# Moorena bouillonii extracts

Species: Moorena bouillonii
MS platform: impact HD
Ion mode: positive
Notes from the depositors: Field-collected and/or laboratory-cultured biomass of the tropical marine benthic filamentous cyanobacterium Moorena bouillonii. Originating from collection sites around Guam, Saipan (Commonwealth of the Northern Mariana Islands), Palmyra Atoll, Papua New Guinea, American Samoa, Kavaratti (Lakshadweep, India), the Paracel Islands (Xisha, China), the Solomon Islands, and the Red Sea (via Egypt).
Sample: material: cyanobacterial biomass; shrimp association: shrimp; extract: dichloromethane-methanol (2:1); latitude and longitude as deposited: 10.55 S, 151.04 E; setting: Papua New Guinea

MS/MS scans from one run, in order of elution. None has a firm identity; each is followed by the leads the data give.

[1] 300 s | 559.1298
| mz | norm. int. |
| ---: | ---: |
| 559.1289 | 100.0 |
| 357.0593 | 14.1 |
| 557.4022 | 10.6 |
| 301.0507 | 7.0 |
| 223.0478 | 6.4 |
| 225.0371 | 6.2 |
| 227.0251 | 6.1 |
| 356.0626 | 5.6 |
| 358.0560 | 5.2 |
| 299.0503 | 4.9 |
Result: Ion formula probably C26H25ClN6NaO3S+. This scan alone may not settle the call. Estimated probability 0.74.
Peaks: m/z 559.1289 C26H25ClN6NaO3S+ (precursor) | m/z 356.0626 C18H15ClN3OS+ | m/z 225.0371 C14H9OS+
Chance of each structure for C26H25ClN6O3S [M+Na]+: N#CCCN(C1CCCC1)S(=O)(=O)c1ccc(Nc2ncc3c(n2)-c2ccc(Cl)cc2NC(=O)C3)cc1: 0.08 | [C-]#[N+]CCN(C1CCCC1)S(=O)(=O)c1ccc(Nc2ncc3c(n2)-c2ccc(Cl)cc2NC(=O)C3)cc1: 0.03 | not listed: 0.89

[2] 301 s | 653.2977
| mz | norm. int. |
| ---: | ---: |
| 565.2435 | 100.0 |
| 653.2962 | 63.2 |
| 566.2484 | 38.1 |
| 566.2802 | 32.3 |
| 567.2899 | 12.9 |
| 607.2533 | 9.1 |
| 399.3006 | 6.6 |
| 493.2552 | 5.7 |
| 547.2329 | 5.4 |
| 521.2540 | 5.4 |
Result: Ion C37H41N4O7+, likely [M+H]+ of C37H40N4O7; structure open. Class: Tetrapyrroles and derivatives. This scan alone may not settle the call. Estimated probability 0.78.
Peaks: m/z 653.2962 C37H41N4O7+ (precursor) | m/z 607.2533 C35H35N4O6+ (loss of C2H6O) | m/z 565.2435 C33H33N4O5+ (loss of C4H8O2) | m/z 547.2329 C33H31N4O4+

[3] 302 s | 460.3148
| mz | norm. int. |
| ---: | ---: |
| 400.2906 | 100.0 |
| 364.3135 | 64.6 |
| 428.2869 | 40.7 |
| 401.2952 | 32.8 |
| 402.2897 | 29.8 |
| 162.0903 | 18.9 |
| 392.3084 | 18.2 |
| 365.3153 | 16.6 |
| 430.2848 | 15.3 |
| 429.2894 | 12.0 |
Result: Precursor loses CH4O to 428.2869.

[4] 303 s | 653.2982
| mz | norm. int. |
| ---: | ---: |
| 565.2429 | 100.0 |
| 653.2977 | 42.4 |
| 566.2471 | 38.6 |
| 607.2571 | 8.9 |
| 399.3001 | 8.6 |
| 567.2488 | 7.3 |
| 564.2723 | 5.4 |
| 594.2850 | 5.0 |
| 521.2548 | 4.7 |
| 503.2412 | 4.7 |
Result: Ion C37H41N4O7+, likely [M+H]+ of C37H40N4O7; structure open. Class: Tetrapyrroles and derivatives. This scan alone may not settle the call. Estimated probability 0.77.
Peaks: m/z 653.2977 C37H41N4O7+ (precursor) | m/z 565.2429 C33H33N4O5+ (loss of C4H8O2) | m/z 521.2548 C32H33N4O3+

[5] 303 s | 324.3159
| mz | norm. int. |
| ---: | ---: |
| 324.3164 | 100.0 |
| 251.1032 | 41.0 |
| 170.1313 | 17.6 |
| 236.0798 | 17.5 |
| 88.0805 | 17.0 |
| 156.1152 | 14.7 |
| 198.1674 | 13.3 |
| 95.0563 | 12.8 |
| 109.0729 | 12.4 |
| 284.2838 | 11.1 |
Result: Not annotated.

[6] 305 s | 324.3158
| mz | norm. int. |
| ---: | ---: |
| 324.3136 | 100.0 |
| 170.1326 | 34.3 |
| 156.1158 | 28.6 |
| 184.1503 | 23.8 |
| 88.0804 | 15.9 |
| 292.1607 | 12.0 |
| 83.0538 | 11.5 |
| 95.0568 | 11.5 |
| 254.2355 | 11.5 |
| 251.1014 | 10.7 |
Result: Unassigned.

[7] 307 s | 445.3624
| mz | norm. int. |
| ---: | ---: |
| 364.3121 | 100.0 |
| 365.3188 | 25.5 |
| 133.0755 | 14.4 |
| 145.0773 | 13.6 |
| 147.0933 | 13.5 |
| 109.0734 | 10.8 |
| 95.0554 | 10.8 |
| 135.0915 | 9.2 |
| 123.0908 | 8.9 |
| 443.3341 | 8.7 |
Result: Fragments with one fitting formula: 135.0915 C8H11N2+, 133.0755 C8H9N2+. Tentative formulas, best first: C28H49N2S+ (score 0.12, explains 21%).

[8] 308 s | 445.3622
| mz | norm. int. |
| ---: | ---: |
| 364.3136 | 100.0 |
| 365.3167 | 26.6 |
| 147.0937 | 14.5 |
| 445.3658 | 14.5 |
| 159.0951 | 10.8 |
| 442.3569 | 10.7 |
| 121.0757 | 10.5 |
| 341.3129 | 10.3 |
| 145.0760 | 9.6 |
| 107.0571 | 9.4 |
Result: Fragments with one fitting formula: 145.0760 C9H9N2+, 121.0757 C7H9N2+. Tentative formulas, best first: C28H49N2S+ (score 0.14, explains 18%).

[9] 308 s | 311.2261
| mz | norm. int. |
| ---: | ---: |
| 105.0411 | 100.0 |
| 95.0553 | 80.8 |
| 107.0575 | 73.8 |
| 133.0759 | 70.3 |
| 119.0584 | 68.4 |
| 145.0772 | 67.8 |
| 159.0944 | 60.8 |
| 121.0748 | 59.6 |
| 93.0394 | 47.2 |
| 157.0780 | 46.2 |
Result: No confident match or formula.

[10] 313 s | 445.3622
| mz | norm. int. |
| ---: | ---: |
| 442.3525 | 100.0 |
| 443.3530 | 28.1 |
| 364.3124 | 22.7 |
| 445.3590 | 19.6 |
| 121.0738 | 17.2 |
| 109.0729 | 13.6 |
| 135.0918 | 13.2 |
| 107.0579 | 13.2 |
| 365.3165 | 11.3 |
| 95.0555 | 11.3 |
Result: Fragments with one fitting formula: 135.0918 C8H11N2+.

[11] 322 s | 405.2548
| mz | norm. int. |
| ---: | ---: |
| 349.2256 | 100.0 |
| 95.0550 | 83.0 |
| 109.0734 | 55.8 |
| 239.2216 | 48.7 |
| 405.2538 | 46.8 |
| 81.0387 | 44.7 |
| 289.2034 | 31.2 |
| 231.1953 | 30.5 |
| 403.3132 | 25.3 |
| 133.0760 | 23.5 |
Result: Fragments with one fitting formula: 133.0760 C8H9N2+.

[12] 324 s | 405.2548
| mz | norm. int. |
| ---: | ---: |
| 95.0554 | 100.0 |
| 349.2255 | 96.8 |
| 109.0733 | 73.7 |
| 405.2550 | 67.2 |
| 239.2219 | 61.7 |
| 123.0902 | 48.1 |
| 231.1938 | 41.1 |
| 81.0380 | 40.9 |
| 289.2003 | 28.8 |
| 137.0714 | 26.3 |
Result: Fragments with one fitting formula: 137.0714 C7H9N2O+.

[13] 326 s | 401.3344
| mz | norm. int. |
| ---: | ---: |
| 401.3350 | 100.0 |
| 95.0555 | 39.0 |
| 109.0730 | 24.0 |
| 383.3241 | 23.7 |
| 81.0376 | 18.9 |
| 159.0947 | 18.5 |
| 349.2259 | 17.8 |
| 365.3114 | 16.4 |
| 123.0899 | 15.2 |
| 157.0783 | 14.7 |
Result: Precursor loses H2O to 383.3241.

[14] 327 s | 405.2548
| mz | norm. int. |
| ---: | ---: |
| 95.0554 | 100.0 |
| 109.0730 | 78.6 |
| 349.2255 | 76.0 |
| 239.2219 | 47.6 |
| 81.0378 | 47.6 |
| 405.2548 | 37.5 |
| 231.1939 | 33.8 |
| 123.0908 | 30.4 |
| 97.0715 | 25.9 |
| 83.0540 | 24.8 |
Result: Not annotated.

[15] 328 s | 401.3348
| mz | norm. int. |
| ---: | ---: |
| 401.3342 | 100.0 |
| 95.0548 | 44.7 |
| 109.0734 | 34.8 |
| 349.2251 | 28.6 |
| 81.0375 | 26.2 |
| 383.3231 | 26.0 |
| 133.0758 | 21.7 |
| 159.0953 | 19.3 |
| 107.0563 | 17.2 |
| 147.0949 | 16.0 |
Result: Precursor loses H2O to 383.3231. Fragments with one fitting formula: 133.0758 C8H9N2+.
